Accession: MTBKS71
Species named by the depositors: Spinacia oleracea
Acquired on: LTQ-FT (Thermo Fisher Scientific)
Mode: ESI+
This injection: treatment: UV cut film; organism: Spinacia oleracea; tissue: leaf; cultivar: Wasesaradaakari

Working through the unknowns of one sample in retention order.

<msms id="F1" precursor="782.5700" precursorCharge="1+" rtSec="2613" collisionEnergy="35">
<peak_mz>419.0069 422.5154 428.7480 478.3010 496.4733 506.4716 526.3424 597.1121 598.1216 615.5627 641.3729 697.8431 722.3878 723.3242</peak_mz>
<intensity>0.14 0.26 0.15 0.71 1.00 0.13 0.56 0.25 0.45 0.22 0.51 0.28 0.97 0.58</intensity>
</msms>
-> A weak lead: PC 36:4, C44H80NO8P, [M+H]+. Some main peaks are unassigned, so the spectrum may be mixed.

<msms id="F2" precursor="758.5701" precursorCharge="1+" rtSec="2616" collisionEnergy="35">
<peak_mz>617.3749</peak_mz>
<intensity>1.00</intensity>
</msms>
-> Best ion formula, uncertain: C42H81NO8P+. This scan alone may not settle the call. Some main peaks are unassigned, so the spectrum may be mixed.

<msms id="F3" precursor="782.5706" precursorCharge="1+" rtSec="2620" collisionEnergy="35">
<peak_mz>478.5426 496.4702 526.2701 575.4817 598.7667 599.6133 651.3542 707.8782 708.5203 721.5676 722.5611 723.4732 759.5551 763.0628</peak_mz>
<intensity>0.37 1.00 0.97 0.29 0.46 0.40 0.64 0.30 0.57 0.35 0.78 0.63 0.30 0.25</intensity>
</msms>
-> Best ion formula, uncertain: C44H81NO8P+.

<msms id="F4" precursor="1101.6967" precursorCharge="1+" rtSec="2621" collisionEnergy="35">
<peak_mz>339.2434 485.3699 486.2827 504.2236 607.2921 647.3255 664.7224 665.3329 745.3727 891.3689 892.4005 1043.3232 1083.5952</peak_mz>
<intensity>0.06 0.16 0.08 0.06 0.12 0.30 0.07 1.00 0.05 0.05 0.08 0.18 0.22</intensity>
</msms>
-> Tentatively Aureobasidin A, CCC(C)C1NC(=O)C2CCCN2C(=O)C(Cc2ccccc2)N(C)C(=O)C(Cc2ccccc2)NC(=O)C(C(C)C)N(C)C(=O)C(C(C)CC)OC(=O)C(C(C)(C)O)N(C)C(=O)C(CC(C)C)NC(=O)C(C(C)C)N(C)C1=O or a related isomer (C60H92N8O11, [M+H]+). This scan alone may not settle the call. (p = 0.52).
Chance of each structure for C60H92N8O11 [M+H]+: Aureobasidin A, CCC(C)C1NC(=O)C2CCCN2C(=O)C(Cc2ccccc2)N(C)C(=O)C(Cc2ccccc2)NC(=O)C(C(C)C)N(C)C(=O)C(C(C)CC)OC(=O)C(C(C)(C)O)N(C)C(=O)C(CC(C)C)NC(=O)C(C(C)C)N(C)C1=O: 0.52; CCC(C)C1OC(=O)C(C(C)(C)O)N(C)C(=O)C(CC(C)C)NC(=O)C(C(C)C)N(C)C(=O)C(CC(C)C)NC(=O)C2CCCN2C(=O)C(Cc2ccccc2)N(C)C(=O)C(Cc2ccccc2)NC(=O)C(C(C)C)N(C)C1=O: 0.07; something else: 0.41

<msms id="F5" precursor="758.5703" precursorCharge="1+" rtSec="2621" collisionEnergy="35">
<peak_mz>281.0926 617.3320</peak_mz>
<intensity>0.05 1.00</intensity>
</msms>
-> Best ion formula, uncertain: C42H81NO8P+. This scan alone may not settle the call. Some main peaks are unassigned, so the spectrum may be mixed.

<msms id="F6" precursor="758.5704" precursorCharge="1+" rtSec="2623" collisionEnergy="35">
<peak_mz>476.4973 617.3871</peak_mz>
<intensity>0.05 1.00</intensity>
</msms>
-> Best ion formula, uncertain: C42H81NO8P+. Some main peaks are unassigned, so the spectrum may be mixed.

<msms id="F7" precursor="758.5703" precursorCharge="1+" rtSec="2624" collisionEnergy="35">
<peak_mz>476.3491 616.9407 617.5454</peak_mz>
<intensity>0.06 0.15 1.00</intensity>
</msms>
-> Best ion formula, uncertain: C42H81NO8P+. (p = 0.75).
Fragment ions: 476.3491: C25H51NO5P+

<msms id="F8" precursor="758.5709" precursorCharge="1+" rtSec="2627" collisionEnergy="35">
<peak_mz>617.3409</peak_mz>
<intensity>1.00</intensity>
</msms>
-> Best ion formula, uncertain: C42H81NO8P+. This scan alone may not settle the call. Some main peaks are unassigned, so the spectrum may be mixed.

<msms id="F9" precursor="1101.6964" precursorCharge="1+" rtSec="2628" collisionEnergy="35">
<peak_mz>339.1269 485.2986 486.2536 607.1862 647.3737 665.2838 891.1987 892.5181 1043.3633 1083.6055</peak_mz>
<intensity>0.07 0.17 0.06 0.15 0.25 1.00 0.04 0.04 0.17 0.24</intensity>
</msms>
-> Tentatively Aureobasidin A, CCC(C)C1NC(=O)C2CCCN2C(=O)C(Cc2ccccc2)N(C)C(=O)C(Cc2ccccc2)NC(=O)C(C(C)C)N(C)C(=O)C(C(C)CC)OC(=O)C(C(C)(C)O)N(C)C(=O)C(CC(C)C)NC(=O)C(C(C)C)N(C)C1=O or a related isomer (C60H92N8O11, [M+H]+). This scan alone may not settle the call. (p = 0.52).
Chance of each structure for C60H92N8O11 [M+H]+: Aureobasidin A, CCC(C)C1NC(=O)C2CCCN2C(=O)C(Cc2ccccc2)N(C)C(=O)C(Cc2ccccc2)NC(=O)C(C(C)C)N(C)C(=O)C(C(C)CC)OC(=O)C(C(C)(C)O)N(C)C(=O)C(CC(C)C)NC(=O)C(C(C)C)N(C)C1=O: 0.52; CCC(C)C1OC(=O)C(C(C)(C)O)N(C)C(=O)C(CC(C)C)NC(=O)C(C(C)C)N(C)C(=O)C(CC(C)C)NC(=O)C2CCCN2C(=O)C(Cc2ccccc2)N(C)C(=O)C(Cc2ccccc2)NC(=O)C(C(C)C)N(C)C1=O: 0.07; something else: 0.41
Fragment ions: 892.5181: C47H70N7O10+

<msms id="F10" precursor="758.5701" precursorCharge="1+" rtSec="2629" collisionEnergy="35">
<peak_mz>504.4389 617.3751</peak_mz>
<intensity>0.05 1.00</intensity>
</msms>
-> Best ion formula, uncertain: C42H81NO8P+. This scan alone may not settle the call. Some main peaks are unassigned, so the spectrum may be mixed.

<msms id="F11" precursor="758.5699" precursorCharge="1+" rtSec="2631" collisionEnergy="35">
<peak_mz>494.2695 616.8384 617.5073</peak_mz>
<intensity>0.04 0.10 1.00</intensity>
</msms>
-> Best ion formula, uncertain: C42H81NO8P+. (p = 0.52).
Fragment ions: 617.5073: C39H70O3P+

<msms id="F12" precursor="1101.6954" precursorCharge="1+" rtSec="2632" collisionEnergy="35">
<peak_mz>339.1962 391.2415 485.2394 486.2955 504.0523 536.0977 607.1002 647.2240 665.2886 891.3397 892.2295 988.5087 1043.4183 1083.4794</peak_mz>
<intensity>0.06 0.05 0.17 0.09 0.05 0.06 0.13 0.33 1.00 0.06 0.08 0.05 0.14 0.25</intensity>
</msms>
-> Tentatively Aureobasidin A, CCC(C)C1NC(=O)C2CCCN2C(=O)C(Cc2ccccc2)N(C)C(=O)C(Cc2ccccc2)NC(=O)C(C(C)C)N(C)C(=O)C(C(C)CC)OC(=O)C(C(C)(C)O)N(C)C(=O)C(CC(C)C)NC(=O)C(C(C)C)N(C)C1=O or a related isomer (C60H92N8O11, [M+H]+). Class: Peptidomimetics. (p = 0.56).
Chance of each structure for C60H92N8O11 [M+H]+: Aureobasidin A, CCC(C)C1NC(=O)C2CCCN2C(=O)C(Cc2ccccc2)N(C)C(=O)C(Cc2ccccc2)NC(=O)C(C(C)C)N(C)C(=O)C(C(C)CC)OC(=O)C(C(C)(C)O)N(C)C(=O)C(CC(C)C)NC(=O)C(C(C)C)N(C)C1=O: 0.56; CCC(C)C1OC(=O)C(C(C)(C)O)N(C)C(=O)C(CC(C)C)NC(=O)C(C(C)C)N(C)C(=O)C(CC(C)C)NC(=O)C2CCCN2C(=O)C(Cc2ccccc2)N(C)C(=O)C(Cc2ccccc2)NC(=O)C(C(C)C)N(C)C1=O: 0.09; something else: 0.35

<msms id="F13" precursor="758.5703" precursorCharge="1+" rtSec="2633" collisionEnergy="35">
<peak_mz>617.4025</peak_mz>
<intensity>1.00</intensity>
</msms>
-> Best ion formula, uncertain: C42H81NO8P+.

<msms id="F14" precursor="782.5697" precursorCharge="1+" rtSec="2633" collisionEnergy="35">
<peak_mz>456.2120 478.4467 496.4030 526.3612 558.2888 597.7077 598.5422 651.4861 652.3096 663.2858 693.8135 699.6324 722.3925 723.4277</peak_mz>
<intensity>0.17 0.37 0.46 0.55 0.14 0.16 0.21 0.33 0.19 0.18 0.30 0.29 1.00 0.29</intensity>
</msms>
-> Best ion formula, uncertain: C44H81NO8P+. Some main peaks are unassigned, so the spectrum may be mixed.

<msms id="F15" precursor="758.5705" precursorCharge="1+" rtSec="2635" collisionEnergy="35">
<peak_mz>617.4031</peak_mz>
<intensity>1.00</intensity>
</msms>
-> Best ion formula, uncertain: C42H81NO8P+.
